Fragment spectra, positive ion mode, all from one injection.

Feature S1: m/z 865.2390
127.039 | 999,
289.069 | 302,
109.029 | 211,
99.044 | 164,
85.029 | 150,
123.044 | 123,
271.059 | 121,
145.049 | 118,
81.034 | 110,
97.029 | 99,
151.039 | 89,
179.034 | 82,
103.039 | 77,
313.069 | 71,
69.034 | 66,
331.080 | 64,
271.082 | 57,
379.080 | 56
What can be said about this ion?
Tentative composition C39H45O22+. CE 27.5.
Peak assignments: 69.034 C4H5O+; 81.034 C5H5O+; 85.029 C4H5O2+; 97.029 C5H5O2+; 99.044 C5H7O2+; 103.039 C4H7O3+; 109.029 C6H5O2+; 123.044 C7H7O2+; 127.039 C6H7O3+; 145.049 C6H9O4+; 151.039 C8H7O3+; 179.034 C9H7O4+; 271.082 C12H15O7+

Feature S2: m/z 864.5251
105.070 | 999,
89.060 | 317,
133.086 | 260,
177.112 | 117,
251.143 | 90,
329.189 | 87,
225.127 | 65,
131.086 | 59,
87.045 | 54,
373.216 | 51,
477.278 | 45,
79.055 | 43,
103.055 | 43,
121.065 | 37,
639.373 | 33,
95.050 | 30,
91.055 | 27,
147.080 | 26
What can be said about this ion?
Low-mass fragments fit 133.086 C6H13O3+, 131.086 C10H11+, 105.070 C8H9+, 89.060 C4H9O2+, 87.045 C4H7O2+. CE 27.5.

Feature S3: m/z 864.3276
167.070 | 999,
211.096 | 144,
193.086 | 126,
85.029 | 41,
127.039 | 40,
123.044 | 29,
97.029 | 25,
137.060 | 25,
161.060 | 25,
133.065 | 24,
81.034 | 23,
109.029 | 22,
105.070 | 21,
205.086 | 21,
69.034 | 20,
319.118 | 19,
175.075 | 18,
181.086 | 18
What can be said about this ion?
Ion C41H54NO19+, likely [M+NH4]+ of C41H50O19; structure open. Class: Lignan glycosides. CE 27.5.
Peak assignments: 85.029 C4H5O2+; 127.039 C6H7O3+; 167.070 C9H11O3+; 193.086 C11H13O3+; 211.096 C11H15O4+

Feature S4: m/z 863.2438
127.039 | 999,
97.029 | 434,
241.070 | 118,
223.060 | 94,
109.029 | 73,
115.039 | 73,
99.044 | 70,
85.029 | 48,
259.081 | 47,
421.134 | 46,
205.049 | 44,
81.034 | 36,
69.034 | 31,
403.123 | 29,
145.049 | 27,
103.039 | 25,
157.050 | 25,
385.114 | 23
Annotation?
Low-mass fragments fit 127.039 C6H7O3+, 115.039 C5H7O3+, 109.029 C6H5O2+, 99.044 C5H7O2+, 97.029 C5H5O2+. CE 27.5.

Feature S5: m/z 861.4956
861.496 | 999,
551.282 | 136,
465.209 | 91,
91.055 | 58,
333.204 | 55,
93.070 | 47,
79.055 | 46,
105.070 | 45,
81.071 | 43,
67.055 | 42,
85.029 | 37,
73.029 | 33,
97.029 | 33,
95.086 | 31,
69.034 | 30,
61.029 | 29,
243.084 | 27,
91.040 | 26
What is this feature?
Low-mass fragments fit 105.070 C8H9+, 97.029 C5H5O2+, 95.086 C7H11+, 93.070 C7H9+, 91.055 C7H7+, 91.040 C3H7O3+, 85.029 C4H5O2+, 81.071 C6H9+, 79.055 C6H7+, 73.029 C3H5O2+. CE 27.5.

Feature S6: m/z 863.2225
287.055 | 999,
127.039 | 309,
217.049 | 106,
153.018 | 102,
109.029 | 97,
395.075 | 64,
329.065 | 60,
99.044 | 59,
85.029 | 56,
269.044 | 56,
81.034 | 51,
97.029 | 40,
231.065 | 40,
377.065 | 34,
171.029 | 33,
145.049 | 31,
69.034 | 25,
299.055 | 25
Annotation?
Tentative composition C39H43O22+. CE 27.5.
Peak assignments: 81.034 C5H5O+; 85.029 C4H5O2+; 97.029 C5H5O2+; 99.044 C5H7O2+; 109.029 C6H5O2+; 127.039 C6H7O3+; 153.018 C7H5O4+; 217.049 C12H9O4+; 231.065 C13H11O4+; 269.044 C15H9O5+; 287.055 C15H11O6+; 329.065 C17H13O7+; 395.075 C21H15O8+

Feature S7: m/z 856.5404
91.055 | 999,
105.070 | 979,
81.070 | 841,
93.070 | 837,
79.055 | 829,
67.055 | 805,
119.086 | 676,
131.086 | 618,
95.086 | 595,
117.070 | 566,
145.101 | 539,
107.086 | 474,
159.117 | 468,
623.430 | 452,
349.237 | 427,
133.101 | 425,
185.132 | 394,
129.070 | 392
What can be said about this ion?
Low-mass fragments fit 159.117 C12H15+, 145.101 C11H13+, 133.101 C10H13+, 131.086 C10H11+, 129.070 C10H9+, 119.086 C9H11+, 117.070 C9H9+, 107.086 C8H11+, 105.070 C8H9+, 95.086 C7H11+, 93.070 C7H9+, 91.055 C7H7+, 81.070 C6H9+, 79.055 C6H7+. CE 27.5.

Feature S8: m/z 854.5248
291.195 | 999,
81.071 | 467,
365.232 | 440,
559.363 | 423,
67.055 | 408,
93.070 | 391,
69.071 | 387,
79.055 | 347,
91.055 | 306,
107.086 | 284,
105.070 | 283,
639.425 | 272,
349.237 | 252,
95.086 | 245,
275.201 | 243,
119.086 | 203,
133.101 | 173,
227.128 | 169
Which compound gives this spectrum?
Low-mass fragments fit 133.101 C10H13+, 119.086 C9H11+, 107.086 C8H11+, 105.070 C8H9+, 95.086 C7H11+, 93.070 C7H9+, 91.055 C7H7+, 81.071 C6H9+, 79.055 C6H7+. CE 27.5.

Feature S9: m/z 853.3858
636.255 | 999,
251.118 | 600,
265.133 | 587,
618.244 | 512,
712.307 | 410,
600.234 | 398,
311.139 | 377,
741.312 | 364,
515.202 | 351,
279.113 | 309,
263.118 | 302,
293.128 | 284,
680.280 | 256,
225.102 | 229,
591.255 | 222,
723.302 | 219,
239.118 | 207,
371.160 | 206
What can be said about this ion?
Unassigned. CE 27.5.

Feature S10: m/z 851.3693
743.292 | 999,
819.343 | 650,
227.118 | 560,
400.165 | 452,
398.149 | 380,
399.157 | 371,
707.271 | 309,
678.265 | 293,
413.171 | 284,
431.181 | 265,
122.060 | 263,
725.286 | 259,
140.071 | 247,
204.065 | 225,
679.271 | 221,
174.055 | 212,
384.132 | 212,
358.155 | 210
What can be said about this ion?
Mass differences fit CH4O to 819.343. Low-mass fragments fit 140.071 C7H10NO2+, 122.060 C7H8NO+. CE 27.5.

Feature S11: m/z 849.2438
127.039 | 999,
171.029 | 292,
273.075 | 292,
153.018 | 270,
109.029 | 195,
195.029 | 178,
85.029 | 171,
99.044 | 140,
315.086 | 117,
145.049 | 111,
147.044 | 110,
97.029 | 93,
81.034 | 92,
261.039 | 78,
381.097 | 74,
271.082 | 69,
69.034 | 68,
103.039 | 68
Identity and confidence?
Tentative composition C39H45O21+. CE 27.5.
Peak assignments: 69.034 C4H5O+; 81.034 C5H5O+; 85.029 C4H5O2+; 97.029 C5H5O2+; 99.044 C5H7O2+; 103.039 C4H7O3+; 109.029 C6H5O2+; 127.039 C6H7O3+; 145.049 C6H9O4+; 147.044 C9H7O2+; 153.018 C7H5O4+; 171.029 C7H7O5+; 195.029 C9H7O5+; 261.039 C13H9O6+; 271.082 C12H15O7+; 273.075 C15H13O5+; 315.086 C17H15O6+; 381.097 C21H17O7+

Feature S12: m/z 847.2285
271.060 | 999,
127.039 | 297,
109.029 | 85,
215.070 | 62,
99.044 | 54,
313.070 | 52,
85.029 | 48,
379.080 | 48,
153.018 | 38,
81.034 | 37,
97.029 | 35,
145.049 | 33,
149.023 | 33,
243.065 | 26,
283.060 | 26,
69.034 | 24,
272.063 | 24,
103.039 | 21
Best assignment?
Low-mass fragments fit 127.039 C6H7O3+, 109.029 C6H5O2+, 99.044 C5H7O2+. CE 27.5.

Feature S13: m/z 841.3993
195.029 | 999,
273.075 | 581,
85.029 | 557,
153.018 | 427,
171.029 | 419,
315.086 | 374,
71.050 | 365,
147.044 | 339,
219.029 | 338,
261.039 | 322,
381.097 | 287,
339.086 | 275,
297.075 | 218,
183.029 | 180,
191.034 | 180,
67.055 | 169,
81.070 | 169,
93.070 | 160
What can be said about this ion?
Low-mass fragments fit 93.070 C7H9+, 85.029 C4H5O2+, 81.070 C6H9+. CE 27.5.

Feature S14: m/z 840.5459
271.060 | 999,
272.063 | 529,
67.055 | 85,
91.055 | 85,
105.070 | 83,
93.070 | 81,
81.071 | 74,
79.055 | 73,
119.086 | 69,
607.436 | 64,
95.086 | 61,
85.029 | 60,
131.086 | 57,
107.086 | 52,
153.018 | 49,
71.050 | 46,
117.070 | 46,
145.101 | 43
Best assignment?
Low-mass fragments fit 131.086 C10H11+, 119.086 C9H11+, 107.086 C8H11+, 105.070 C8H9+, 95.086 C7H11+, 93.070 C7H9+, 91.055 C7H7+, 85.029 C4H5O2+, 81.071 C6H9+, 79.055 C6H7+. CE 27.5.

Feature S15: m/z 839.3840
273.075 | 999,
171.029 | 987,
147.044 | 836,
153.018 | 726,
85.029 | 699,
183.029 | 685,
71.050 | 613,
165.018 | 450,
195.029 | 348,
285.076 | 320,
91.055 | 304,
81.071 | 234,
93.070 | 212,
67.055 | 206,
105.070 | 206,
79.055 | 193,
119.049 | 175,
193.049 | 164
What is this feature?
Low-mass fragments fit 105.070 C8H9+, 93.070 C7H9+, 91.055 C7H7+, 85.029 C4H5O2+, 81.071 C6H9+, 79.055 C6H7+. CE 27.5.

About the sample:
Source given for the study: Ormosia hosiei
Instrument: Q Exactive
Dataset: Reference metabolome of Ormosia hosiei, several tissues, redundant spectra removed
